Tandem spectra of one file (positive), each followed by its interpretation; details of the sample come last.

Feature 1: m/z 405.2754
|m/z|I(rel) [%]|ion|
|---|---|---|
|405.2754|100.0|C23H37N2O4+ (precursor)|
|403.2595|14.4||
|353.2471|10.7||
|257.1903|9.9|C18H25O+|
|239.1808|9.0|C18H23+|
|335.2353|7.6|C19H31N2O3+ (loss of C4H6O)|
|166.0882|6.9||
|274.2168|6.6|C18H28NO+|
|215.1801|5.3|C16H23+|
|243.1391|5.1|C16H19O2+|
|213.1629|5.0||
|343.1631|4.8||
|307.2424|4.5||
|124.0755|4.2|C7H10NO+|
|145.1026|3.9|C11H13+|
|163.1132|3.3|C11H15O+|
|147.1174|3.1|C11H15+|
|161.0973|3.0|C11H13O+|
|371.2562|3.0||
|133.1020|2.9|C10H13+|
|267.1755|2.9||
|98.0599|2.8|C5H8NO+|
|185.1322|2.8|C14H17+|
|173.1360|2.8||
|258.1935|2.8||
|325.2536|2.6||
|131.0840|2.5||
|183.1189|2.5||
ID: Ion formula probably C23H37N2O4+. (p = 0.54). Eluted at 262 s.

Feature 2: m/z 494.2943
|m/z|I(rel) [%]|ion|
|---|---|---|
|414.3365|100.0|C27H44NO2+ (loss of SO3)|
|396.3284|64.6|C27H42NO+ (loss of H2O4S)|
|265.1047|48.8|C18H17S+|
|415.3418|40.6||
|492.2101|28.1||
|397.3286|25.1||
|343.1688|18.0||
|166.0881|15.7||
|367.1265|13.5||
|474.3614|13.2||
|180.1028|13.0|C10H14NO2+|
|494.2963|12.3|C27H44NO5S+ (precursor)|
|345.0630|12.2||
|124.0759|8.9|C7H10NO+|
|165.0898|8.8||
|416.3455|8.7||
|266.1095|8.6||
|398.3286|7.5||
|301.1555|6.9||
|156.0807|6.8|C11H10N+|
|217.0724|6.5||
|281.0946|5.7||
|120.0828|5.7||
|368.1261|5.5||
|251.1214|5.2||
|181.1078|4.8||
|220.9751|4.4||
|136.0757|4.3|C8H10NO+|
ID: Ion formula probably C27H44NO5S+. (p = 0.69). Eluted at 253 s.

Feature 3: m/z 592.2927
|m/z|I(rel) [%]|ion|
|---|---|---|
|343.1660|100.0||
|344.1696|20.1||
|467.2416|16.3||
|466.2356|16.2||
|532.2702|10.5|C27H43NNaO6S+ (loss of C2H4O2)|
|589.3166|9.8||
|255.2131|6.8|C19H27+|
|345.1766|4.7||
|485.2336|4.6|C26H38NaO5S+|
|180.1027|4.5|C10H14NO2+|
|468.2422|4.5||
|533.2770|4.3||
|514.2627|4.2||
|301.1575|3.9||
|590.3246|3.8||
|120.9576|3.1||
|166.0878|3.1||
|416.2889|2.6||
|124.0770|2.4||
|299.1396|2.4||
|464.2198|2.4||
|534.2753|2.4||
|147.1176|2.0||
ID: Likely formula C29H47NO8S ([M+Na]+, ion C29H47NNaO8S+). This scan alone may not settle the call. (p = 0.78). Eluted at 256 s.

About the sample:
Sample origin: Homo sapiens
Acquired on: maXis
Study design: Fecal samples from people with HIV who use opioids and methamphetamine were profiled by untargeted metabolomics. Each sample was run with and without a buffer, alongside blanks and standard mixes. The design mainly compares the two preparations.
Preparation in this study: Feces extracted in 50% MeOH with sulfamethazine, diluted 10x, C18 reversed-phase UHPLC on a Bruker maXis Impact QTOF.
Extract: 50% methanol
Treatment: no buffer
Material: feces
Method: C18 RP-UHPLC, Bruker maXis Impact
Clinical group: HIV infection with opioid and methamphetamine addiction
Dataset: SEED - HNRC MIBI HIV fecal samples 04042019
